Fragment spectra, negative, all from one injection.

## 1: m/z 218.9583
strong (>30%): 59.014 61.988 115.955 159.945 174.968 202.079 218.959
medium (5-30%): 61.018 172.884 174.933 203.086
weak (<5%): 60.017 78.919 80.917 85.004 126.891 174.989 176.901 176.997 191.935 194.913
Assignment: Neutral losses: CO2 to 174.968. RT 3.0 min. CE 33.

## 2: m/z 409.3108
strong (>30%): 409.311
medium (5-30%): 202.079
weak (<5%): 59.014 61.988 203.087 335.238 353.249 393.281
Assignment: Ion formula probably C28H41O2-. RT 3.0 min. CE 33.

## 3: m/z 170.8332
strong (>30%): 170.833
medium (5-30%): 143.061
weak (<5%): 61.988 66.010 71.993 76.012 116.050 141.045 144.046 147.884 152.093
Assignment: Unassigned. RT 3.0 min. CE 33.

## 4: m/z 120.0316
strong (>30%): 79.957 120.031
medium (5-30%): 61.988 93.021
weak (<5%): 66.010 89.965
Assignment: Ion formula probably C4H2N5-. The spectrum may be mixed. RT 3.0 min. CE 33.

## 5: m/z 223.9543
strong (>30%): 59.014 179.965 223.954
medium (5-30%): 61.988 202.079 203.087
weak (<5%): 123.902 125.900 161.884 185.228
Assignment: Neutral losses: CO2 to 179.965. RT 3.0 min. CE 33.

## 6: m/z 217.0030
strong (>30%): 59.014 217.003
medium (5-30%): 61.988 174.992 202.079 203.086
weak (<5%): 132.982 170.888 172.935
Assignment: Neutral losses: C2H2O to 174.992. Fragments with one fitting formula: 59.014 C2H3O2-. Tentative formulas, best first: C4H11O6P2-, score 0.09. RT 3.0 min. CE 33.

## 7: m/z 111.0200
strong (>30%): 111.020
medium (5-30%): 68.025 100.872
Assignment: Ion formula probably C4H3N2O2-. This scan alone may not settle the call. RT 3.0 min. CE 33.

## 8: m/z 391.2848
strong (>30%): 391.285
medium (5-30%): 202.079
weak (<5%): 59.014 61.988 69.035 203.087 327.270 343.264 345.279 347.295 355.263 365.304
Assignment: Ion formula C24H39O4-; adduct and structure open. RT 3.0 min. CE 33.

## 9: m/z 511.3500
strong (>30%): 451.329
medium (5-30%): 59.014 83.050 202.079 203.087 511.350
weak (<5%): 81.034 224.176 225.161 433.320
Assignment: Ion formula probably C26H47N4O6-. Likely class: Lactams. Confidence 0.85. RT 3.0 min. CE 33.
Peak formulas, by exact mass: 511.350 = C26H47N4O6- (precursor) | 451.329 = C24H43N4O4- loss of C2H4O2 | 83.050 = C5H7O- | 59.014 = C2H3O2-

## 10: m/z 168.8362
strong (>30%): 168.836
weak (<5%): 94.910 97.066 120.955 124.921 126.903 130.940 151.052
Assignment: Reads as inorganic or metal-containing ion. Confidence 0.65. RT 3.0 min. CE 33.

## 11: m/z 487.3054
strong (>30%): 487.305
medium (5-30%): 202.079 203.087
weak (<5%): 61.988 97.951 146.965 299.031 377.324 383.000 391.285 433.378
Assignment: Tentative formulas, best first: C23H44N4O5P-, score 0.12. RT 3.1 min. CE 33.

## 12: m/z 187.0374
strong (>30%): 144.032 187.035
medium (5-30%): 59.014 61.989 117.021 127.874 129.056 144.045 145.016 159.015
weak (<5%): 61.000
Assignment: Neutral losses: HNCO to 144.032. Fragments with one fitting formula: 59.014 C2H3O2-. RT 3.1 min. CE 33.

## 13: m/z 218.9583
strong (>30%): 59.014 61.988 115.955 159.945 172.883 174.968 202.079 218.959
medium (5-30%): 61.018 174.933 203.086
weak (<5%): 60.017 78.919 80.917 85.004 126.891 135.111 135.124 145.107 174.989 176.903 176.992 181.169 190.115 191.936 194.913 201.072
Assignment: Neutral losses: CO2 to 174.968. RT 3.1 min. CE 33.

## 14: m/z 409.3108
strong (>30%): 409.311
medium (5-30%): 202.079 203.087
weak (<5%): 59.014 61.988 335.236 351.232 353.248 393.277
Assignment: Ion formula probably C28H41O2-. RT 3.1 min. CE 33.

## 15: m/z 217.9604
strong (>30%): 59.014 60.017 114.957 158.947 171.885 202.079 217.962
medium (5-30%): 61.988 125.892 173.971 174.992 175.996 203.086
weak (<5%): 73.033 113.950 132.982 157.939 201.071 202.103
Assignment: Unassigned. The spectrum may be mixed. RT 3.1 min. CE 33.

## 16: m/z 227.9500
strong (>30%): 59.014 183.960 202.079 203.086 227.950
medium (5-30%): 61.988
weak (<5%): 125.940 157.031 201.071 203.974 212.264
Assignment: Neutral losses: CO2 to 183.960. RT 3.1 min. CE 33.

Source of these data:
Acquired on: Thermo Orbitrap Exploris 120
Study design: Tests whether loss of TIGAR in intestinal epithelium changes glycolysis and pentose phosphate pathway metabolites in mouse colon. Colon tissue from floxed control and epithelium-specific TIGAR knockout mice was compared with and without DSS-induced colitis, 3 mice per group.
Run type: pooled QC
Sample: material: Colon; chromatography: HILIC; ACQUITY UPLC BEH Amide (150 x 2.1 mm, 1.7 μm)
Project: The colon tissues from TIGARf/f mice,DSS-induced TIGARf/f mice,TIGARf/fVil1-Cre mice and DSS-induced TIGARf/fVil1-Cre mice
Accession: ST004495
